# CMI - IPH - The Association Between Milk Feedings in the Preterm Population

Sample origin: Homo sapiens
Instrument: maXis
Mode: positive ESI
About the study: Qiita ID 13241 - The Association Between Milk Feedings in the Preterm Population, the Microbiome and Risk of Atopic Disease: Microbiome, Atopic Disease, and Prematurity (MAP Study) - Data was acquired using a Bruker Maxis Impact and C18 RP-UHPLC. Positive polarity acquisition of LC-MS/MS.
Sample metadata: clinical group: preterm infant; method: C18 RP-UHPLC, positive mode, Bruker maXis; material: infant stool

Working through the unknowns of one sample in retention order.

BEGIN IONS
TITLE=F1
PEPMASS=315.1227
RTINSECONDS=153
105.034 46 C7H5O+ benzoyl
149.059 100 C9H9O2+ (piece *CCOC(=O)c1ccccc1)
150.062 7
167.070 6 C9H11O3+ (piece *OCCOC(=O)c1ccccc1)
178.062 8
179.033 5 C9H7O4+ loss of C9H12O
182.058 12
194.056 14
197.082 8 C10H13O4+ loss of C8H6O
END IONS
Likely Diethylene glycol dibenzoate, O=C(OCCOCCOC(=O)c1ccccc1)c1ccccc1 (C18H18O5, [M+H]+). Likely class: Benzene and substituted derivatives.
Possible structures for C18H18O5 [M+H]+ (probability): Diethylene glycol dibenzoate, O=C(OCCOCCOC(=O)c1ccccc1)c1ccccc1 (0.86); something else (0.14)

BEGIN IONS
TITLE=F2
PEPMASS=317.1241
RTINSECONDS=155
105.033 53 C7H5O+
106.037 4
149.059 100 C9H9O2+ loss of C5H12O6
150.063 6
178.063 5
182.059 7
194.055 7
197.081 10 C10H13O4+ loss of C4H8O4
END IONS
C14H21O8+; most likely C14H20O8 as [M+H]+. No structure assigned. This scan alone may not settle the call.

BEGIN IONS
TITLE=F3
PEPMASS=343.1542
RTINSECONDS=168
105.034 100 C7H5O+
106.038 10
149.011 5
163.075 72 C10H11O2+ loss of C10H12O3
164.076 6
211.074 9 C14H11O2+ loss of C6H12O3
END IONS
Likely Di(propylene glycol) dibenzoate, CC(COCC(C)OC(=O)c1ccccc1)OC(=O)c1ccccc1 or a close isomer (C20H22O5, [M+H]+). Likely class: Benzene and substituted derivatives.
Possible structures for C20H22O5 [M+H]+ (probability): Di(propylene glycol) dibenzoate, CC(COCC(C)OC(=O)c1ccccc1)OC(=O)c1ccccc1 (0.34); 2-(2-benzoyloxypropoxy)propyl benzoate, CC(COC(=O)c1ccccc1)OCC(C)OC(=O)c1ccccc1 (0.11); 3-(3-benzoyloxypropoxy)propyl benzoate, O=C(OCCCOCCCOC(=O)c1ccccc1)c1ccccc1 (0.10); 2-(1-benzoyloxypropan-2-yloxy)propyl benzoate, CC(COC(=O)c1ccccc1)OC(C)COC(=O)c1ccccc1 (0.09); something else (0.36)

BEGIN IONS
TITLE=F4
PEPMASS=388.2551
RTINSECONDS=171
89.060 62 C4H9O2+ (piece *CCOCCO)
131.070 10 C6H11O3+
133.086 100 C6H13O3+ (piece *CCOCCOCCO)
134.088 11
164.984 12
177.112 43 C8H17O4+ (piece *CCOCCOCCOCCO)
215.025 10
267.061 10
327.205 13 C14H31O8+ (piece *OCCOCCOCCOCCOCCOCCOCCO)
371.231 12 C16H35O9+ loss of NH3
END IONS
Likely Octaethylene glycol, OCCOCCOCCOCCOCCOCCOCCOCCO (C16H34O9, [M+NH4]+).
Possible structures for C16H34O9 [M+NH4]+ (probability): Octaethylene glycol, OCCOCCOCCOCCOCCOCCOCCOCCO (0.87); something else (0.13)

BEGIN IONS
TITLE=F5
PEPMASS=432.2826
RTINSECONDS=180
89.060 73 C4H9O2+ (piece *CCOCCO)
131.002 13
133.087 100 C6H13O3+ (piece *CCOCCOCCO)
177.112 39 C8H17O4+ (piece *CCOCCOCCOCCO)
231.056 17
233.080 21
249.072 14
265.142 13
END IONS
Likely Nonaethylene glycol, OCCOCCOCCOCCOCCOCCOCCOCCOCCO (C18H38O10, [M+NH4]+). Likely class: Organooxygen compounds.
Possible structures for C18H38O10 [M+NH4]+ (probability): Nonaethylene glycol, OCCOCCOCCOCCOCCOCCOCCOCCOCCO (0.88); something else (0.12)

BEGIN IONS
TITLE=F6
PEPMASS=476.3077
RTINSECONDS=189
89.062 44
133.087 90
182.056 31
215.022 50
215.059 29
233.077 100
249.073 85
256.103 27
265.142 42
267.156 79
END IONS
Best ion formula, uncertain: C20H46NO11+. This scan alone may not settle the call.

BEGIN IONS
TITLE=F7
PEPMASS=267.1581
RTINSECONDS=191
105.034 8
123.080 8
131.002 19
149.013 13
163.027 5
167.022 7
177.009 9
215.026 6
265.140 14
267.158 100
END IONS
Best ion formula, uncertain: C13H24NaO4+. This scan alone may not settle the call.

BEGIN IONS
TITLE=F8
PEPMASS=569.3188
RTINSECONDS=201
249.113 4 C14H17O4+
267.158 17
268.162 3
301.136 3
302.135 2
323.149 4
329.129 3
337.108 4 C11H22NaO10+
567.288 3
569.318 100 C24H50NaO13+ (precursor)
END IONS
[M+Na]+ of C24H50O13; a weak lead is dodecaethylene glycol, OCCOCCOCCOCCOCCOCCOCCOCCOCCOCCOCCOCCO or something close to it. This ion alone may not settle the call.

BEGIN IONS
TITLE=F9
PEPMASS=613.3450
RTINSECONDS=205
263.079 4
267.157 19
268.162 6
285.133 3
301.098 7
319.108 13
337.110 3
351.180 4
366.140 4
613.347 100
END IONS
Best ion formula, uncertain: C26H54NaO14+. This ion alone may not settle the call.

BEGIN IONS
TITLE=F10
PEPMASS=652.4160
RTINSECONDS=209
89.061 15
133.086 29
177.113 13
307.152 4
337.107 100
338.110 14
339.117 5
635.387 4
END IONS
Best ion formula, uncertain: C28H62NO15+.

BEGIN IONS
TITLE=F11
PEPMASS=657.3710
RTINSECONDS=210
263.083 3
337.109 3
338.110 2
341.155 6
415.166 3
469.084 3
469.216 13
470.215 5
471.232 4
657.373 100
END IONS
Best ion formula, uncertain: C28H58NaO15+. This ion alone may not settle the call.

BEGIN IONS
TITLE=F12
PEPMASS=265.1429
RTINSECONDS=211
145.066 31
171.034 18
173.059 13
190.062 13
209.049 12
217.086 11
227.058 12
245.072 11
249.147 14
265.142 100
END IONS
Best ion formula, uncertain: C15H21O4+.

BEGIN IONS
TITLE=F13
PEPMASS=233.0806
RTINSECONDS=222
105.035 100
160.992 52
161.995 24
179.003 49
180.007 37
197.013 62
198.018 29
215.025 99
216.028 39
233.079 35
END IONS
Best ion formula, uncertain: C11H14NaO4+. This scan alone may not settle the call. Much of the strong signal is not assigned to this ion.

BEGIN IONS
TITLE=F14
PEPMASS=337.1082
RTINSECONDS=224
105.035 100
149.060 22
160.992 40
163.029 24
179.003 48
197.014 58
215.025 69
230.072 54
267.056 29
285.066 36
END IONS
Best ion formula, uncertain: C18H18NaO5+. This scan alone may not settle the call. Much of the strong signal is not assigned to this ion.

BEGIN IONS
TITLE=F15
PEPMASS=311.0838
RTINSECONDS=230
92.050 14 C6H6N+ (piece *c1ccc(N)cc1)
108.045 42 C6H6NO+
154.062 11 C6H8N3O2+ (piece *Nc1cc(OC)nc(OC)n1)
155.070 7 C8H11O3+ loss of C4H4N4OS
156.012 39 C6H6NO2S+ (piece *S(=O)(=O)c1ccc(N)cc1)
156.078 100 C6H10N3O2+ (piece *Nc1cc(OC)nc(OC)n1)
173.059 10
218.025 9
245.105 13 C12H13N4O2+ loss of H2O2S
311.083 20 C12H15N4O4S+ (precursor)
END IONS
Likely Sulfadimethoxine, COc1cc(NS(=O)(=O)c2ccc(N)cc2)nc(OC)n1 (C12H14N4O4S, [M+H]+). Likely class: Benzene and substituted derivatives. This scan alone may not settle the call.
Possible structures for C12H14N4O4S [M+H]+ (probability): Sulfadimethoxine, COc1cc(NS(=O)(=O)c2ccc(N)cc2)nc(OC)n1 (0.72); Sulfadoxine, COc1ncnc(NS(=O)(=O)c2ccc(N)cc2)c1OC (0.07); sulphamoprine, COc1cc(OC)nc(NS(=O)(=O)c2ccc(N)cc2)n1 (0.05); something else (0.16)

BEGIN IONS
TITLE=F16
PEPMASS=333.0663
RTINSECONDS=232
105.034 33 C7H5O+
106.039 6
131.003 7
149.014 5
149.061 100 C9H9O2+ loss of C3H5N4NaO2S
150.065 25
251.082 6
277.100 5
331.214 7
333.069 22
END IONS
Tentatively Sulfadimethoxine, COc1cc(NS(=O)(=O)c2ccc(N)cc2)nc(OC)n1 (C12H14N4O4S, [M+Na]+). Likely class: Benzene and substituted derivatives. This ion alone may not settle the call.

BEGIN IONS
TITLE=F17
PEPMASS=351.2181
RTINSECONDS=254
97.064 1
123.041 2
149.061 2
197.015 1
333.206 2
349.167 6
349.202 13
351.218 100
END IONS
Best ion formula, uncertain: C18H32NaO5+. This scan alone may not settle the call.

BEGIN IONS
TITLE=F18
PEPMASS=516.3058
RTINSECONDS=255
126.023 100 C2H8NO3S+
159.119 24
161.134 19 C12H17+
208.066 16 C7H14NO4S+ (piece *C(C)CCC(=O)NCCS(=O)(=O)O)
319.246 17
337.257 49
338.260 15
355.267 36
462.272 42 C26H40NO4S+ loss of 3 H2O
480.283 31 C26H42NO5S+ loss of 2 H2O
END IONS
Likely taurohyocholic acid, CC(CCC(=O)NCCS(=O)(=O)O)C1CCC2C3C(O)C(O)C4CC(O)CCC4(C)C3CCC12C (C26H45NO7S, [M+H]+). Likely class: Steroids and steroid derivatives.
Possible structures for C26H45NO7S [M+H]+ (probability): taurohyocholic acid, CC(CCC(=O)NCCS(=O)(=O)O)C1CCC2C3C(O)C(O)C4CC(O)CCC4(C)C3CCC12C (0.74); something else (0.26)

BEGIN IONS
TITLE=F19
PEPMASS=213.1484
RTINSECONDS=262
77.040 10 C6H5+ loss of C6H16O3
95.050 7 C6H7O+ loss of C6H14O2
95.088 8
105.035 100 C7H5O+ loss of C5H16O2
105.073 7
106.038 8
107.088 10
133.101 6 C10H13+ loss of C2H8O3
135.117 11 C10H15+ loss of C2H6O3
149.060 25
END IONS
Best ion formula, uncertain: C12H21O3+. The call may need more than this one scan.

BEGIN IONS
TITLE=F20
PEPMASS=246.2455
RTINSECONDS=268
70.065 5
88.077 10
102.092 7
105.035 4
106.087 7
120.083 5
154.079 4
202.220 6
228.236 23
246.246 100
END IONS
Composition C14H32NO2+; not identified further.

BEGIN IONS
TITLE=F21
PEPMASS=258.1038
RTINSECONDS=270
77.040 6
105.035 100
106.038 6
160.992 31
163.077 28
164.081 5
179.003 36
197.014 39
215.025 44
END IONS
Probably not a sample metabolite as such: calcium adduct ion, CaC10H20NO4+.

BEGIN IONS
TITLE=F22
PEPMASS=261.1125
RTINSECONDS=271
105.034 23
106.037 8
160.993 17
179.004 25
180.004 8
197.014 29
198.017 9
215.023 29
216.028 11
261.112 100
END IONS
Best ion formula, uncertain: C13H18NaO4+. This ion alone may not settle the call.

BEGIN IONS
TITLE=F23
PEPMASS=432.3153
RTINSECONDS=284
105.033 32 C7H5O+
149.061 100 C9H9O2+
149.133 27 C11H17+
175.114 28
175.150 30 C13H19+
177.127 31 C12H17O+
261.114 59 C15H17O4+ loss of C11H25N
321.261 27 C24H33+ loss of C2H9NO4
339.270 36 C24H35O+ loss of C2H7NO3
414.306 37
END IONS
Best ion formula, uncertain: C26H42NO4+.

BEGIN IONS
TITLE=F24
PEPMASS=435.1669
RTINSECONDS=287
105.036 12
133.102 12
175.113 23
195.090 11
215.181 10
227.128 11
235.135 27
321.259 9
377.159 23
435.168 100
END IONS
No confident match or formula.

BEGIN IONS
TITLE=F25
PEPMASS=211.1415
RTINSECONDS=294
77.039 8 C6H5+ loss of C5H14N2O2
91.055 5 C7H7+ loss of C4H12N2O2
98.061 4 C5H8NO+ loss of C6H11NO
105.034 100 C7H5O+ loss of C4H14N2O
107.087 4 C8H11+ loss of C3H8N2O2
138.128 4 C9H16N+ loss of C2H3NO2
149.061 44
154.074 11
211.145 5 C11H19N2O2+ (precursor)
END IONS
Best ion formula, uncertain: C11H19N2O2+.

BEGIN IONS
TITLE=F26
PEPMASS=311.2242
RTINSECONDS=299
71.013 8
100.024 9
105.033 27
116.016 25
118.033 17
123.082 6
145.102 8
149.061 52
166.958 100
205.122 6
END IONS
Best ion formula, uncertain: C18H31O4+. This scan alone may not settle the call. Much of the strong signal is not assigned to this ion.

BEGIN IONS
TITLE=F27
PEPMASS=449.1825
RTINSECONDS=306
105.035 16 C7H5O+
149.024 35 C8H5O3+
149.061 100 C9H9O2+
150.063 12
449.182 17 C21H30NaO9+ (precursor)
END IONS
Best ion formula, uncertain: C21H30NaO9+. This scan alone may not settle the call.

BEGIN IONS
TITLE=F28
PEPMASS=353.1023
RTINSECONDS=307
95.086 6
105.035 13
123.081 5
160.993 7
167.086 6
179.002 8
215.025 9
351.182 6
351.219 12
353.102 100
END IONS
Best ion formula, uncertain: C18H18NaO6+. This ion alone may not settle the call.

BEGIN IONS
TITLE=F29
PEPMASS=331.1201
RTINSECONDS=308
105.034 33 C7H5O+
121.029 100 C7H5O2+
122.033 10
149.060 86 C9H9O2+ loss of C9H10O4
150.065 4
165.056 85 C9H9O3+ loss of C9H10O3
166.058 6
END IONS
C18H19O6+; most likely C18H18O6 as [M+H]+. No structure assigned. Likely class: Benzene and substituted derivatives. This scan alone may not settle the call.
Possible structures for C18H18O6 [M+H]+ (probability): O=C(OCCOCCOC(=O)c1ccc(O)cc1)c1ccccc1 (in silico) (0.15); O=C(OCCOCCOC(=O)c1ccccc1O)c1ccccc1 (in silico) (0.06); something else (0.79)

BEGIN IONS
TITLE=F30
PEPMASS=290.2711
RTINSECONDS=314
88.077 23 C4H10NO+
118.087 13 C5H12NO2+ loss of C11H24O
119.086 5 C9H11+ loss of C7H25NO3
131.004 6
139.005 5
162.061 5
215.028 6
242.249 100 C15H32NO+ loss of CH4O2
243.252 11
290.268 27 C16H36NO3+ (precursor)
END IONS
C16H36NO3+; most likely C16H35NO3 as [M+H]+. No structure assigned.
Possible structures for C16H35NO3 [M+H]+ (probability): N,N-bis(2-hydroxyethyl)dodecan-1-amine oxide, CCCCCCCCCCCC[N+]([O-])(CCO)CCO (0.46); something else (0.54)

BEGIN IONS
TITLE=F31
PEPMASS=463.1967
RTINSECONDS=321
137.057 3 C6H10NaO2+
233.079 9
243.060 3 C12H12NaO4+
243.085 12
261.111 6
269.137 4
347.114 14 C16H20NaO7+ loss of C6H12O2
461.254 3
461.294 8
463.197 100 C22H32NaO9+ (precursor)
END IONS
Best ion formula, uncertain: C22H32NaO9+. This scan alone may not settle the call.

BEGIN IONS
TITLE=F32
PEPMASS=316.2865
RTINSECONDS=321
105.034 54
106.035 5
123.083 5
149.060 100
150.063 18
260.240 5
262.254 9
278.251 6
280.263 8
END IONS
Best ion formula, uncertain: C18H38NO3+.

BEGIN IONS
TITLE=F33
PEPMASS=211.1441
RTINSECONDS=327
77.039 9 C6H5+ loss of C5H14N2O2
84.959 5
98.060 8 C5H8NO+ loss of C6H11NO
105.034 100 C7H5O+ loss of C4H14N2O
105.070 5 C8H9+ loss of C3H10N2O2
106.037 7
131.004 5
149.060 32
154.076 12
211.145 5 C11H19N2O2+ (precursor)
END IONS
Best ion formula, uncertain: C11H19N2O2+.

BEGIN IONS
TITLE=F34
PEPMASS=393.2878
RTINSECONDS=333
209.129 6 C11H17N2O2+ loss of C10H20N2O
292.204 8 C16H26N3O2+ loss of C5H11NO
293.187 7 C16H25N2O3+ loss of C5H12N2
302.188 13
376.261 100 C21H34N3O3+ loss of NH3
377.264 27
378.269 4
END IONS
Tentatively CC(C)(C)C(=O)Nc1cc(NC(=O)C(C)(C)C)cc(NC(=O)C(C)(C)C)c1 (C21H33N3O3, [M+NH4]+). Likely class: Benzene and substituted derivatives.
Possible structures for C21H33N3O3 [M+NH4]+ (probability): CC(C)(C)C(=O)Nc1cc(NC(=O)C(C)(C)C)cc(NC(=O)C(C)(C)C)c1 (0.67); N-[3,5-bis(2-methylbutanoylamino)phenyl]-2-methylbutanamide, CCC(C)C(=O)Nc1cc(NC(=O)C(C)CC)cc(NC(=O)C(C)CC)c1 (0.05); something else (0.28)
